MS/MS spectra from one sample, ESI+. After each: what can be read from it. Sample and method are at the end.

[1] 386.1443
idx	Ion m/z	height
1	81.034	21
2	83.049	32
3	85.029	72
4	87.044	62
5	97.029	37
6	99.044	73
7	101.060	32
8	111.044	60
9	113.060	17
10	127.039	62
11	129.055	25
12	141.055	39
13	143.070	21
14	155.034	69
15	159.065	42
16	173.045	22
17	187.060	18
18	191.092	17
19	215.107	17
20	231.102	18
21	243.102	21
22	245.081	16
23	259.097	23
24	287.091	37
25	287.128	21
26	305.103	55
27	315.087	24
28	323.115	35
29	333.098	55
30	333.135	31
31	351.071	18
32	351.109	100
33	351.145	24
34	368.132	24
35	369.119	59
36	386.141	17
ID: Ion C17H24NO9+, likely [M+NH4]+ of C17H20O9; structure open. Estimated probability 0.97. Observed at 2.2 min.
Peaks: m/z 386.141 C17H24NO9+ precursor; m/z 369.119 C17H21O9+; m/z 333.098 C17H17O7+; m/z 315.087 C17H15O6+; m/z 305.103 C16H17O6+; m/z 287.091 C16H15O5+; m/z 259.097 C15H15O4+; m/z 245.081 C14H13O4+; m/z 243.102 C15H15O3+; m/z 231.102 C14H15O3+; m/z 215.107 C14H15O2+; m/z 191.092 C8H15O5+; m/z 187.060 C8H11O5+; m/z 173.045 C7H9O5+; m/z 159.065 C7H11O4+; m/z 155.034 C7H7O4+; m/z 143.070 C7H11O3+; m/z 141.055 C7H9O3+; m/z 129.055 C6H9O3+; m/z 127.039 C6H7O3+; m/z 113.060 C6H9O2+; m/z 111.044 C6H7O2+; m/z 101.060 C5H9O2+; m/z 99.044 C5H7O2+; m/z 97.029 C5H5O2+; m/z 87.044 C4H7O2+; m/z 85.029 C4H5O2+; m/z 83.049 C5H7O+; m/z 81.034 C5H5O+

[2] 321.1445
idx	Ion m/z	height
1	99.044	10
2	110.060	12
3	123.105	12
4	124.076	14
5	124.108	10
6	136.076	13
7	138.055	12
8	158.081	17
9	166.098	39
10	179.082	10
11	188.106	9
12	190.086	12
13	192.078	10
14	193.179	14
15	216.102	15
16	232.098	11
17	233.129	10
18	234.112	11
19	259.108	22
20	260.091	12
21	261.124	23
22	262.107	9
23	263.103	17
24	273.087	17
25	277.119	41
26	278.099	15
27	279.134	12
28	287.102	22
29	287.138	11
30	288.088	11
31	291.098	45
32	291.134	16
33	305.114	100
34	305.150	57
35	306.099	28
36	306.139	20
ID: The ion is C16H21N2O5+. This scan alone may not settle the call. Estimated probability 0.92. Observed at 2.3 min.
Peaks: m/z 305.114 C15H17N2O5+; m/z 291.134 C15H19N2O4+; m/z 291.098 C14H15N2O5+; m/z 287.102 C15H15N2O4+; m/z 279.134 C14H19N2O4+; m/z 277.119 C14H17N2O4+; m/z 273.087 C14H13N2O4+; m/z 263.103 C13H15N2O4+; m/z 261.124 C14H17N2O3+; m/z 259.108 C14H15N2O3+; m/z 234.112 C13H16NO3+; m/z 233.129 C13H17N2O2+; m/z 232.098 C13H14NO3+; m/z 216.102 C13H14NO2+; m/z 192.078 C11H12O3+•; m/z 190.086 C11H12NO2+; m/z 179.082 C9H11N2O2+; m/z 158.081 C7H12NO3+; m/z 138.055 C7H8NO2+; m/z 136.076 C8H10NO+; m/z 124.076 C7H10NO+; m/z 110.060 C6H8NO+; m/z 99.044 C5H7O2+

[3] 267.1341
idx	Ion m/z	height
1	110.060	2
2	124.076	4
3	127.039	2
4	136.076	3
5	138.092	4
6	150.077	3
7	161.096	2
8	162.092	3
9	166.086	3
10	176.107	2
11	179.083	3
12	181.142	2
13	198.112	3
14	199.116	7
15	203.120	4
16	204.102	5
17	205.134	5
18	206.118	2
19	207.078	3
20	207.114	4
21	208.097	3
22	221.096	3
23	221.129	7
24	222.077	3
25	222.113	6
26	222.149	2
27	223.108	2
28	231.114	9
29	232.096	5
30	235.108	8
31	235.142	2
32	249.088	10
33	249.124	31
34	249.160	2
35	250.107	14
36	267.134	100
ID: Ion C13H19N2O4+, likely [M+H]+ of C13H18N2O4; structure open. Estimated probability 0.75. Observed at 2.3 min.
Peaks: m/z 267.134 C13H19N2O4+ precursor; m/z 250.107 C13H16NO4+; m/z 249.124 C13H17N2O3+; m/z 235.108 C12H15N2O3+; m/z 232.096 C13H14NO3+; m/z 231.114 C13H15N2O2+; m/z 223.108 C11H15N2O3+; m/z 222.113 C12H16NO3+; m/z 222.077 C11H12NO4+; m/z 221.129 C12H17N2O2+; m/z 208.097 C11H14NO3+; m/z 206.118 C12H16NO2+; m/z 205.134 C12H17N2O+; m/z 204.102 C12H14NO2+; m/z 198.112 C10H16NO3+; m/z 179.083 C9H11N2O2+; m/z 176.107 C11H14NO+; m/z 166.086 C9H12NO2+; m/z 162.092 C10H12NO+; m/z 161.096 C11H13O+; m/z 138.092 C8H12NO+; m/z 136.076 C8H10NO+; m/z 127.039 C6H7O3+; m/z 124.076 C7H10NO+; m/z 110.060 C6H8NO+

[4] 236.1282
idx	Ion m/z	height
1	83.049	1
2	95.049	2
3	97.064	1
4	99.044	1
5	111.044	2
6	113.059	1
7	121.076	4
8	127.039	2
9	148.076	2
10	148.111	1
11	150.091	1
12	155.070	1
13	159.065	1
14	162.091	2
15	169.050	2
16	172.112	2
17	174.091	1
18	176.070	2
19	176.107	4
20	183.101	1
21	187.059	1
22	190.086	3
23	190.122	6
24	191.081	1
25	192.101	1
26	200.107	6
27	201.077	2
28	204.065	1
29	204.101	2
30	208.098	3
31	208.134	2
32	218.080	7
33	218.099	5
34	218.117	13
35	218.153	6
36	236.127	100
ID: Ion C13H18NO3+, likely [M+H]+ of C13H17NO3; structure open. Estimated probability 0.82. Observed at 2.3 min.
Peaks: m/z 236.127 C13H18NO3+ precursor; m/z 218.117 C13H16NO2+; m/z 208.134 C12H18NO2+; m/z 208.098 C11H14NO3+; m/z 200.107 C13H14NO+; m/z 190.122 C12H16NO+; m/z 190.086 C11H12NO2+; m/z 183.101 C10H15O3+; m/z 176.107 C11H14NO+; m/z 176.070 C10H10NO2+; m/z 174.091 C11H12NO+; m/z 172.112 C12H14N+; m/z 162.091 C10H12NO+; m/z 155.070 C8H11O3+; m/z 150.091 C9H12NO+; m/z 148.111 C10H14N+; m/z 148.076 C9H10NO+; m/z 127.039 C6H7O3+; m/z 113.059 C6H9O2+; m/z 111.044 C6H7O2+; m/z 99.044 C5H7O2+; m/z 97.064 C6H9O+; m/z 95.049 C6H7O+; m/z 83.049 C5H7O+

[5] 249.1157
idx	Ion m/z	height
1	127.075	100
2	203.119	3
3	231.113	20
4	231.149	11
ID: Formula candidates: C11H21O4S+ 0.36. Fragments with one fitting formula: 127.075 C7H11O2+. Observed at 2.4 min.

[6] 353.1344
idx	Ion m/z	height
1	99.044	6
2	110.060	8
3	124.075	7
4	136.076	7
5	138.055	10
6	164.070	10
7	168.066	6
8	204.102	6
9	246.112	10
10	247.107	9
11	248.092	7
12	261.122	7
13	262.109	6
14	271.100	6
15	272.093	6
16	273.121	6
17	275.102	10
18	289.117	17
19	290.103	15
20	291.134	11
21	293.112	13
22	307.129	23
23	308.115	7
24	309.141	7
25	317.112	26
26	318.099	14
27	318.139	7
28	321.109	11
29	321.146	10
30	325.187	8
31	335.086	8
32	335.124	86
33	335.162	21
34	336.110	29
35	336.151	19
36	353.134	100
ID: Best ion formula, uncertain: C16H21N2O7+. Estimated probability 0.60. Observed at 2.4 min.
Peaks: m/z 353.134 C16H21N2O7+ precursor; m/z 335.124 C16H19N2O6+; m/z 321.109 C15H17N2O6+; m/z 307.129 C15H19N2O5+; m/z 291.134 C15H19N2O4+; m/z 290.103 C15H16NO5+; m/z 275.102 C14H15N2O4+; m/z 272.093 C15H14NO4+; m/z 262.109 C14H16NO4+; m/z 248.092 C13H14NO4+; m/z 247.107 C13H15N2O3+; m/z 246.112 C14H16NO3+; m/z 204.102 C12H14NO2+; m/z 168.066 C8H10NO3+; m/z 164.070 C9H10NO2+; m/z 138.055 C7H8NO2+; m/z 136.076 C8H10NO+; m/z 124.075 C7H10NO+; m/z 110.060 C6H8NO+; m/z 99.044 C5H7O2+

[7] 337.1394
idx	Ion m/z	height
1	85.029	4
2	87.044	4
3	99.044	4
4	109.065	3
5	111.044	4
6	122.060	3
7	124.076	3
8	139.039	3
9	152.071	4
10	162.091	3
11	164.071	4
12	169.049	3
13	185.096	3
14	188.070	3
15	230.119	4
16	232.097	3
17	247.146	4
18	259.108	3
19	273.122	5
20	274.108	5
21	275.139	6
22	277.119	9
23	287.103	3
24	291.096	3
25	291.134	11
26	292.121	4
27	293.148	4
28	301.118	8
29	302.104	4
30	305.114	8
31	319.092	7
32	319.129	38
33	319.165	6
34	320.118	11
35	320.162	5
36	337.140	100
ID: Ion C16H21N2O6+, likely [M+H]+ of C16H20N2O6; structure open. Estimated probability 0.77. Observed at 2.5 min.
Peaks: m/z 337.140 C16H21N2O6+ precursor; m/z 319.129 C16H19N2O5+; m/z 305.114 C15H17N2O5+; m/z 302.104 C16H16NO5+; m/z 301.118 C16H17N2O4+; m/z 291.134 C15H19N2O4+; m/z 287.103 C15H15N2O4+; m/z 277.119 C14H17N2O4+; m/z 275.139 C15H19N2O3+; m/z 274.108 C15H16NO4+; m/z 259.108 C14H15N2O3+; m/z 232.097 C13H14NO3+; m/z 230.119 C14H16NO2+; m/z 188.070 C11H10NO2+; m/z 185.096 C13H13O+; m/z 169.049 C8H9O4+; m/z 164.071 C9H10NO2+; m/z 162.091 C10H12NO+; m/z 152.071 C8H10NO2+; m/z 139.039 C7H7O3+; m/z 124.076 C7H10NO+; m/z 122.060 C7H8NO+; m/z 111.044 C6H7O2+; m/z 109.065 C7H9O+; m/z 99.044 C5H7O2+; m/z 87.044 C4H7O2+; m/z 85.029 C4H5O2+

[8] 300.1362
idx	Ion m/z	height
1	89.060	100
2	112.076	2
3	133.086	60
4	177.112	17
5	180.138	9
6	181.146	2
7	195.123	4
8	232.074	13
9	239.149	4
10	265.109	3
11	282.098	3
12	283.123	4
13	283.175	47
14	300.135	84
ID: Precursor loses C5H8 to 232.074. Fragments with one fitting formula: 89.060 C4H9O2+. Possible markers: 89.060 (polyethylene glycol unit). Observed at 2.5 min.

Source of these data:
Source given for the study: Ocean Environmental Samples
Mass spectrometer: Q Exactive
Method: Q Exactive
Study: 220420 CCEP2107Colimitation EnvMetabOrbi
Accession: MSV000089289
